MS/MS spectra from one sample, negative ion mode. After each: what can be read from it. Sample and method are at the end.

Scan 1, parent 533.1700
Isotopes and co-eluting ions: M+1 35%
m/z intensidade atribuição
179.055 1000 C6H11O6-
89.024 560 C3H5O3-
143.034 332 C6H7O4-
113.024 311 C5H5O3-
71.013 258 C3H3O2-
487.230 234
161.045 228 C6H9O5-
101.024 204 C4H5O3-
205.070 132 C8H13O6-
497.269 122
119.034 118 C4H7O4-
149.045 88 C5H9O5-
495.291 87
141.873 79
413.249 79
511.689 77
85.029 75 C4H5O2-
453.238 72
264.109 68
Result: Ion C19H33O17-, likely [M+HCOO]- of C18H32O15; structure open. RT = 1.7 min CE 35.
Possible structures for C18H32O15 [M+HCOO]- (probability): 7% CC1OC(OC(C=O)C(O)C(OC2OC(CO)C(O)C(O)C2O)C(O)CO)C(O)C(O)C1O; 7% CC1OC(OC(C(O)CO)C(OC2OC(CO)C(O)C(O)C2O)C(O)C=O)C(O)C(O)C1O; 5% Glycan 3-Fucosyllactose, CC1OC(OC2C(O)C(O)OC(CO)C2OC2OC(CO)C(O)C(O)C2O)C(O)C(O)C1O; 3% Glycan B-Trisaccharide, CC1OC(OC(C=O)C(OC2OC(CO)C(O)C(O)C2O)C(O)C(O)CO)C(O)C(O)C1O; 78% other

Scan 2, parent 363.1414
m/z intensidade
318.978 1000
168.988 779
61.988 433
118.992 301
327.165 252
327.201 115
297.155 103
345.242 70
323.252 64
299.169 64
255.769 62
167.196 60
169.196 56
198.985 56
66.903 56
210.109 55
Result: Unassigned. The spectrum may be mixed. RT = 1.7 min CE 35.

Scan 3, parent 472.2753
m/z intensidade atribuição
426.270 1000 C20H36N5O5- (loss of CH2O2)
426.235 480 C19H32N5O6- (loss of C2H6O)
382.208 303 C17H28N5O5- (loss of C4H10O2)
394.208 230 C18H28N5O5- (loss of C3H10O2)
396.259 188 C19H34N5O4- (loss of C2H4O3)
112.985 131
200.139 123 C9H18N3O2-
219.925 116
352.679 111
129.103 102 C6H13N2O-
Result: Ion formula C21H38N5O7-; adduct and structure open. A better scan would help confirm this. The spectrum may be mixed. RT = 1.7 min CE 35.

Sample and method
Source: Homo sapiens
MS platform: Obitrap ID-X Tribrid
Study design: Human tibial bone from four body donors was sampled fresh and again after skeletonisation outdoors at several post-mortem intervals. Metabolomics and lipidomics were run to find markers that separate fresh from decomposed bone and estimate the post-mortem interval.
Run details: clinical group: deceased body donor; material: tibial bone; method: HILIC, negative ESI, metabolomics; time: 2-10 days (fresh, pre-placement); decomposition stage: Fresh
Dataset: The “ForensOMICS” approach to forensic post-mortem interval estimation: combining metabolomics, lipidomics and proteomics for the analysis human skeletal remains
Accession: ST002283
